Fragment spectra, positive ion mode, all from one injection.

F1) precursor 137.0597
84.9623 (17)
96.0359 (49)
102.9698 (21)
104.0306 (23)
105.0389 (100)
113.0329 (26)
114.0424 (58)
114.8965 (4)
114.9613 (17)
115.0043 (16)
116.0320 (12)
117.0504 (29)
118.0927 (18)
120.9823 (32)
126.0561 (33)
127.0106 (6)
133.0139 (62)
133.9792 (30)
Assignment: Ion formula C8H9O2+; adduct and structure open. This scan alone may not settle the call. Some main peaks are unassigned, so the spectrum may be mixed. RT = 1.6 min

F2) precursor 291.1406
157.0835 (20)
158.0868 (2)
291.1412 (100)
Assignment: C11H24NaO7+; most likely C11H24O7 as [M+Na]+. No structure assigned. This ion alone may not settle the call. Confidence 0.80. RT = 1.4 min.
Fragment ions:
  291.1412 C11H24NaO7+ (precursor)
  157.0835 C6H14NaO3+

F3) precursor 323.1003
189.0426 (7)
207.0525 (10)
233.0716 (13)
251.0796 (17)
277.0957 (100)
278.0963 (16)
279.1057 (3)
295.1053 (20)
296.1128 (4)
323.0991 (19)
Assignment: Ion formula probably C18H15N2O4+. This scan alone may not settle the call. Confidence 0.72. RT = 1.6 min.
Ranked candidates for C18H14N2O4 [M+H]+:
  12% CC(C(=O)O)N1C(=O)c2ccccc2N2C(=O)c3ccccc3C21 (in silico)
  88% something else
Fragment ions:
  323.0991 C18H15N2O4+ (precursor)
  295.1053 C17H15N2O3+ loss of CO
  277.0957 C17H13N2O2+ loss of CH2O2
  251.0796 C15H11N2O2+ loss of C3H4O2
  233.0716 C15H9N2O+ loss of C3H6O3

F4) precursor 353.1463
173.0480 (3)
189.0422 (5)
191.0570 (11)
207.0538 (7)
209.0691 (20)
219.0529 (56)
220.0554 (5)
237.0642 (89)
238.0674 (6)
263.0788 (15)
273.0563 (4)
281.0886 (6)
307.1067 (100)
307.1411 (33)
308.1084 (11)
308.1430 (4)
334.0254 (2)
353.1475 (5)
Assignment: Likely metal adduct ion. Confidence 0.53. RT = 1.4 min

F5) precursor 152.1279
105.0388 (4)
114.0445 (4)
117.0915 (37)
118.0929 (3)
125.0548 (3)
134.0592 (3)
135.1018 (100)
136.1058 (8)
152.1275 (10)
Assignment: C6H18NO3+; most likely C6H14O3 as [M+NH4]+. No structure assigned. Confidence 0.81. RT = 0.9 min.
Ranked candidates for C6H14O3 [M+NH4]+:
  17% 1,1'-oxydi-2-propanol, CC(O)COCC(C)O
  12% poly(propylene glycol) macromolecule, CC(O)COC(C)CO
  7% 3-(3-hydroxypropoxy)propan-1-ol, OCCCOCCCO
  64% something else
Fragment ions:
  152.1275 C6H18NO3+ (precursor)
  135.1018 C6H15O3+ loss of NH3
  117.0915 C6H13O2+ loss of H2O + NH3

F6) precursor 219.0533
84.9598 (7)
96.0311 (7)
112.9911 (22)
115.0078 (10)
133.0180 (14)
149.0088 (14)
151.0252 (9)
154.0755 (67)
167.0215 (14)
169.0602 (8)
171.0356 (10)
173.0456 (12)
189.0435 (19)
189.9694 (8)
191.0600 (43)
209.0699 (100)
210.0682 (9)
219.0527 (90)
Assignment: Likely calcium adduct ion: CaC7H15O5+. This scan alone may not settle the call. Confidence 0.93. RT = 1.3 min

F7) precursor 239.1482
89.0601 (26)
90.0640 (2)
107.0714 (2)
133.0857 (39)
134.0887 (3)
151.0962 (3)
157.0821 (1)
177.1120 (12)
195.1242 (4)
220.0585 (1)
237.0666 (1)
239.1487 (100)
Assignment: [M+H]+ of C10H22O6, probably pentaethylene glycol, OCCOCCOCCOCCOCCO. Confidence 0.88. RT = 1.5 min.
Ranked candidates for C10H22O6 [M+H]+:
  88% pentaethylene glycol, OCCOCCOCCOCCOCCO
  12% something else
Fragment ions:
  239.1487 C10H23O6+ (precursor)
  195.1242 C8H19O5+ loss of C2H4O
  177.1120 C8H17O4+ loss of C2H6O2
  151.0962 C6H15O4+ loss of C4H8O2
  133.0857 C6H13O3+
  107.0714 C4H11O3+
  89.0601 C4H9O2+

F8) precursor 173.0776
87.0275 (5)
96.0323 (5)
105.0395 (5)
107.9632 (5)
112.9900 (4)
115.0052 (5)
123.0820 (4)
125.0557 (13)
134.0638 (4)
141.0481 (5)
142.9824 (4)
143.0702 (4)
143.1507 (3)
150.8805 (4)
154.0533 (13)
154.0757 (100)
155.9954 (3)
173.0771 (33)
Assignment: Ion formula probably C6H14NaO4+. This ion alone may not settle the call. Some main peaks are unassigned, so the spectrum may be mixed. RT = 1.2 min

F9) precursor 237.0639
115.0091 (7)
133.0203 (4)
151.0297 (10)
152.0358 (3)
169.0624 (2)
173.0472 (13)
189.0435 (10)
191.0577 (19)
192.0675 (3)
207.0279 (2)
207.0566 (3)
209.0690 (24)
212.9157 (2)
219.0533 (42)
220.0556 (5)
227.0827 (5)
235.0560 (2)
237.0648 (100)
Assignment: C14H9N2O2+; most likely C14H8N2O2 as [M+H]+. No structure assigned. This scan alone may not settle the call. Confidence 0.78. RT = 0.8 min.
Ranked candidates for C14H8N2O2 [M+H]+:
  20% O=c1[nH]c2cc3c4c(cccc4c2[nH]c1=O)C=C3
  8% O=c1ccc2nc(O)cc3c4ccccc4n1c23
  6% O=c1cccc(C#CC#Cc2cccc(=O)[nH]2)[nH]1
  66% something else
Fragment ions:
  237.0648 C14H9N2O2+ (precursor)
  209.0690 C13H9N2O+ loss of CO
  207.0566 C13H7N2O+ loss of CH2O

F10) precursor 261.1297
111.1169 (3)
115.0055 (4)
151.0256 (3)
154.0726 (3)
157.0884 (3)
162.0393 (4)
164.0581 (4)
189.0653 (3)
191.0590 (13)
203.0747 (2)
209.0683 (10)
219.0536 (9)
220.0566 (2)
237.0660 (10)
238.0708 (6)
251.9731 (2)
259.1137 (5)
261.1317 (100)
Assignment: Ion formula probably C10H22NaO6+. This ion alone may not settle the call. RT = 1.1 min

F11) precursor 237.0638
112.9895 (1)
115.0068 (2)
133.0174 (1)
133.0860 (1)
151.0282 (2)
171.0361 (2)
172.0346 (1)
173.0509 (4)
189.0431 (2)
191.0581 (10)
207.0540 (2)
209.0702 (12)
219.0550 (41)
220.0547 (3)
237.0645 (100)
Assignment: Ion formula probably C14H9N2O2+. This scan alone may not settle the call. Confidence 0.79. RT = 1.2 min.
Fragment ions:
  237.0645 C14H9N2O2+ (precursor)
  209.0702 C13H9N2O+ loss of CO

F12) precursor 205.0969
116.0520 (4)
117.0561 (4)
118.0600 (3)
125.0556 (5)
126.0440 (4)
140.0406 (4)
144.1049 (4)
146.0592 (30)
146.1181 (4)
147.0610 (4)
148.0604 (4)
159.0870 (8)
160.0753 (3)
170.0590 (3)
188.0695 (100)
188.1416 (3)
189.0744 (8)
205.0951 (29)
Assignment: [M+H]+ of C11H12N2O2, probably Tryptophan, NC(Cc1c[nH]c2ccccc12)C(=O)O. This scan alone may not settle the call. Confidence 0.87. RT = 1.1 min.
Ranked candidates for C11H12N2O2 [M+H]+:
  87% Tryptophan, NC(Cc1c[nH]c2ccccc12)C(=O)O
  13% something else
Fragment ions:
  205.0951 C11H13N2O2+ (precursor)
  188.0695 C11H10NO2+ loss of NH3
  146.0592 C9H8NO+ loss of C2H5NO

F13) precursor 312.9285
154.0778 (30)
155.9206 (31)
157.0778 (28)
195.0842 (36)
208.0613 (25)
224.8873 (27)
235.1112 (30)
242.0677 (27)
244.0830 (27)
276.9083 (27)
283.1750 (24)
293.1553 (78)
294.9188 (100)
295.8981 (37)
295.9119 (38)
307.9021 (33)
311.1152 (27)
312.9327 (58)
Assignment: Neutral losses: H2O to 294.9188, 2 H2O to 276.9083. RT = 1.3 min

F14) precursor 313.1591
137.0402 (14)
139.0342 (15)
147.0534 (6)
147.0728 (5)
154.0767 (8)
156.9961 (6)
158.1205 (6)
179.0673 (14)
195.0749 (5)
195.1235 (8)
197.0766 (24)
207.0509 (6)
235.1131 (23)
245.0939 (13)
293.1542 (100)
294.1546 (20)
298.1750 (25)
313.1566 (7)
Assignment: Neutral losses: HF to 293.1542, C5H8 to 245.0939, C6H6 to 235.1131. RT = 1.0 min

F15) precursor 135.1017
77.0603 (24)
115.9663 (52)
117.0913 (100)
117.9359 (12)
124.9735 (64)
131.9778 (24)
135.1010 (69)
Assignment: Ion formula C6H15O3+; adduct and structure open. This scan alone may not settle the call. RT = 1.4 min

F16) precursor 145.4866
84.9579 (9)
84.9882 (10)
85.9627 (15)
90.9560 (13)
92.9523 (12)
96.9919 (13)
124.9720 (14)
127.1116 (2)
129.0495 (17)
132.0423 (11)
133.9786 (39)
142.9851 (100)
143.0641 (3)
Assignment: Likely inorganic or metal-containing ion. Confidence 0.80. RT = 1.5 min

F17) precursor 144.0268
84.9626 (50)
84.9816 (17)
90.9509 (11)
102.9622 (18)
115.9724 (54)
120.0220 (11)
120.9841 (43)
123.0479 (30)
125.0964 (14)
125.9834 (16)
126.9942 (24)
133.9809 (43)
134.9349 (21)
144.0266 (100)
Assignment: Likely inorganic or metal-containing ion. This scan alone may not settle the call. Confidence 0.70. RT = 1.2 min

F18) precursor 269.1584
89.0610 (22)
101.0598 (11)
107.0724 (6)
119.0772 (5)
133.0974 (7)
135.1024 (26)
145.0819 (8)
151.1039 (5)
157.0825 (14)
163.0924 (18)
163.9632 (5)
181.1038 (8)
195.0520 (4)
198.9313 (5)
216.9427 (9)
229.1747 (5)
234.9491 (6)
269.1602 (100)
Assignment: Ion formula probably C11H25O7+. This scan alone may not settle the call. RT = 1.4 min

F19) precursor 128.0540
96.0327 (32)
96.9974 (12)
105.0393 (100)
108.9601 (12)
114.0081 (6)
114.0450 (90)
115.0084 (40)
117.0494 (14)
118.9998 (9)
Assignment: Ion formula probably C6H10NS+. This scan alone may not settle the call. Some main peaks are unassigned, so the spectrum may be mixed. RT = 1.6 min

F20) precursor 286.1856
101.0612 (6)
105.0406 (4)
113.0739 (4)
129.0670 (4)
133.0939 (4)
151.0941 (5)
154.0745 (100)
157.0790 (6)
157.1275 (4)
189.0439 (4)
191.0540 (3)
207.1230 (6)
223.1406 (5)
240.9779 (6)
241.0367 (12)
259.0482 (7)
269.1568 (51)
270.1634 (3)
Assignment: Ion formula C11H28NO7+; adduct and structure open. This scan alone may not settle the call. Some main peaks are unassigned, so the spectrum may be mixed. RT = 1.2 min

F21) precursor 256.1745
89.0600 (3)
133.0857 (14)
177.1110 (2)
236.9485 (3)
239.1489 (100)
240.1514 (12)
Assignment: [M+NH4]+ of C10H22O6, probably pentaethylene glycol, OCCOCCOCCOCCOCCO. Class: Organooxygen compounds. Confidence 0.88. RT = 1.4 min.
Ranked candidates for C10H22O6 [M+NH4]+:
  88% pentaethylene glycol, OCCOCCOCCOCCOCCO
  12% something else
Fragment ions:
  239.1489 C10H23O6+ loss of NH3
  133.0857 C6H13O3+

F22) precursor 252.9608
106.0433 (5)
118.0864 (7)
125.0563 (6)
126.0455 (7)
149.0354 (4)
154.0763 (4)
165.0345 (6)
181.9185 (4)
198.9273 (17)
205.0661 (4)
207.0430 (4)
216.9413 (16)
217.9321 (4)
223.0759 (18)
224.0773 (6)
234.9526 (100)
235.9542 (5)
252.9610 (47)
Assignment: Likely inorganic or metal-containing ion. This scan alone may not settle the call. Confidence 0.74. RT = 1.1 min

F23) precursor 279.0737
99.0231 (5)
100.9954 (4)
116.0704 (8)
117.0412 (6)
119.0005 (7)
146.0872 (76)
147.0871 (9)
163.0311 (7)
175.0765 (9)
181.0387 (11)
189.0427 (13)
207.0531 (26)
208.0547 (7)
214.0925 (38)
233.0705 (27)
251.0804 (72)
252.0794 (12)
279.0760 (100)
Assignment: Ion formula probably C16H11N2O3+. This scan alone may not settle the call. RT = 1.0 min

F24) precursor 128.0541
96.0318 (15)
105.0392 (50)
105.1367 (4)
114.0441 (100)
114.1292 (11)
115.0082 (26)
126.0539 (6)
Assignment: Ion formula probably C6H10NS+. This scan alone may not settle the call. Some main peaks are unassigned, so the spectrum may be mixed. RT = 1.0 min

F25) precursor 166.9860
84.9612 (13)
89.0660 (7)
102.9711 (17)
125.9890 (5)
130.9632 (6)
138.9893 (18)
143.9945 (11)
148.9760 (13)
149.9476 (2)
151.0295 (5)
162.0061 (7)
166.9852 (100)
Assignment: Likely inorganic or metal-containing ion. This scan alone may not settle the call. Confidence 0.77. RT = 1.3 min

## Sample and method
Sample origin: Homo sapiens
Acquired on: maXis
Method: C18 reverse phase, ESI positive, maXis
Extract: ethanol-water 1:1
Clinical group: healthy
Material: facial skin swab
Title: Shiseido skin samples
Accession: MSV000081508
